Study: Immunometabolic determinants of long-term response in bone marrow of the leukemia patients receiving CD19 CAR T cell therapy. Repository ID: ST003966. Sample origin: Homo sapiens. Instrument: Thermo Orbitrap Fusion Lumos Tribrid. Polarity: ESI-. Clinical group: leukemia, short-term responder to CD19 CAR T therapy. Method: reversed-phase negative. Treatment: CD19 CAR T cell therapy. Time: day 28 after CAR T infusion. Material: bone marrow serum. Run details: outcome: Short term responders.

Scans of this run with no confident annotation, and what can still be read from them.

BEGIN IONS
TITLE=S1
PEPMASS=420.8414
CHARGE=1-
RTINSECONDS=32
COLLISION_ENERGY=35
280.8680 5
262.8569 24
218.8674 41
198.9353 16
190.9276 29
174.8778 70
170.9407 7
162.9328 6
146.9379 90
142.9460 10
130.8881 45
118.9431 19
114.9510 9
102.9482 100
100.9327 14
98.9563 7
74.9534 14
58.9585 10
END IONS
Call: Likely inorganic or metal-containing ion.

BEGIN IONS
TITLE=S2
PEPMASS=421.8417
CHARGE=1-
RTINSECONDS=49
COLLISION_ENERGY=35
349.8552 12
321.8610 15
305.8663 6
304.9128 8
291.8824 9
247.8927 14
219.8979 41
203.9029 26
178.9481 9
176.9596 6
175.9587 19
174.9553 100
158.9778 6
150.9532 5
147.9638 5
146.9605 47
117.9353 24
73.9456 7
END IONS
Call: Likely inorganic or metal-containing ion.

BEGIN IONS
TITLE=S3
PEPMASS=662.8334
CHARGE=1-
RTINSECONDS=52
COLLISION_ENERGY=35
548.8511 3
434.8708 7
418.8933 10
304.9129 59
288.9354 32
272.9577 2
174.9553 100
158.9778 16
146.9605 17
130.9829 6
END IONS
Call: Likely inorganic or metal-containing ion.

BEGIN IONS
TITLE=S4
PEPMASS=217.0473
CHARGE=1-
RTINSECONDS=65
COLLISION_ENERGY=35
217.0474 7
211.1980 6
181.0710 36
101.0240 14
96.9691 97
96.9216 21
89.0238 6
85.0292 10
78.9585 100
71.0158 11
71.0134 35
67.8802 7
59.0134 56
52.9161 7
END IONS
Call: Likely inorganic or metal-containing ion. The spectrum may be mixed.

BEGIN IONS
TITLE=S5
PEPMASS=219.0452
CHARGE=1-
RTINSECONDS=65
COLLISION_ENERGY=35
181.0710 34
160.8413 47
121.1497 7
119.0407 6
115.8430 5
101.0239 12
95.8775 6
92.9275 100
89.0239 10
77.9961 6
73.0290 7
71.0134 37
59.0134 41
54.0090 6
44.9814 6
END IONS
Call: Not annotated.

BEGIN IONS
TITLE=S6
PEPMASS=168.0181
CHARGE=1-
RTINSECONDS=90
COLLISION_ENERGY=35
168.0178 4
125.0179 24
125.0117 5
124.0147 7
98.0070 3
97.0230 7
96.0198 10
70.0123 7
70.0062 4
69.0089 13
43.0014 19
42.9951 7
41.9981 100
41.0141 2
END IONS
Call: No confident match or formula. The spectrum may be mixed.

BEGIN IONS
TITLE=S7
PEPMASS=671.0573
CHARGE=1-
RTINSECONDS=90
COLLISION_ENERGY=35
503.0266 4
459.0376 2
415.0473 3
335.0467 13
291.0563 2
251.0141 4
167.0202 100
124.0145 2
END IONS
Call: Tentative formulas, best first: C16H24N4O23P- (100% of fragment height).

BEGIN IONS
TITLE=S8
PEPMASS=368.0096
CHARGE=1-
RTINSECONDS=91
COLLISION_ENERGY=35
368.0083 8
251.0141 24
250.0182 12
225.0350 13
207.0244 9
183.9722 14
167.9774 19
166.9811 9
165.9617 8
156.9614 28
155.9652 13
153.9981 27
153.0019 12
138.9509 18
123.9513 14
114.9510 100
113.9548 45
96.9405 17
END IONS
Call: Likely inorganic or metal-containing ion.

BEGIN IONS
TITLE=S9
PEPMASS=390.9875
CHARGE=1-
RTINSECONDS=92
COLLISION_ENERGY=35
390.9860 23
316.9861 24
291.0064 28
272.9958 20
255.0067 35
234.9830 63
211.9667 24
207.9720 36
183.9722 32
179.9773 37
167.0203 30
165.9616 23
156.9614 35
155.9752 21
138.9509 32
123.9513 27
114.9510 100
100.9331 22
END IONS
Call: Likely inorganic or metal-containing ion.

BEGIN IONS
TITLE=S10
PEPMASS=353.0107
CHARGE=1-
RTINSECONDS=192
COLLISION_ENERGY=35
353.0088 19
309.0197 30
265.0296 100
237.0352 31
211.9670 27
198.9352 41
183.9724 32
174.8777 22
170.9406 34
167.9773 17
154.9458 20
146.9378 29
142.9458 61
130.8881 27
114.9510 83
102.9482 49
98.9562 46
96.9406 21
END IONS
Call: Likely inorganic or metal-containing ion.

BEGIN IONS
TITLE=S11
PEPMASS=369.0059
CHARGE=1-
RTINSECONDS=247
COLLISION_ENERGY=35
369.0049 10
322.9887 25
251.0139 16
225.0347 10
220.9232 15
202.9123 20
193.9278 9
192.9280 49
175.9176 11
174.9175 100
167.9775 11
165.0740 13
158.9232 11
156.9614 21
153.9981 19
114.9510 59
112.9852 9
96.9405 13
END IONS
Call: Likely inorganic or metal-containing ion. The spectrum may be mixed.

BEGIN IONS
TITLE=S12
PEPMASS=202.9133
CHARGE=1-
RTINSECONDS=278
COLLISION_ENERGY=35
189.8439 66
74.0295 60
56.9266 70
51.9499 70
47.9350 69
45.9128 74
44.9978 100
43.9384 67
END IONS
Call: Likely inorganic or metal-containing ion.

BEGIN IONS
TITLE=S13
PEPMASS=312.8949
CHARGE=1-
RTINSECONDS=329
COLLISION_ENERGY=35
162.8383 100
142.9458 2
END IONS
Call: Likely inorganic or metal-containing ion.

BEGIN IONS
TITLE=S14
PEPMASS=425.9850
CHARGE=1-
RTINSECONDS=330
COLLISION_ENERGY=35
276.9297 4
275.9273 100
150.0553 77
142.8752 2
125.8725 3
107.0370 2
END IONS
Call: Likely inorganic or metal-containing ion.

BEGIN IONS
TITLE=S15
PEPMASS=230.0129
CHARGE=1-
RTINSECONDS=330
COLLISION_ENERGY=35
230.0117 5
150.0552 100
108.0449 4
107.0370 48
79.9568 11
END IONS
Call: Likely Paracetamol sulfate, CC(=O)Nc1ccc(OS(=O)(=O)O)cc1 or a close isomer (C8H9NO5S, [M-H]-).
Assigned peaks: 107.0370 C6H5NO-•; 108.0449 C6H6NO-; 150.0552 C8H8NO2- (loss of SO3); 230.0117 precursor
Candidates for C8H9NO5S [M-H]-, with the chance of each: Paracetamol sulfate, CC(=O)Nc1ccc(OS(=O)(=O)O)cc1 46%; not listed 54%
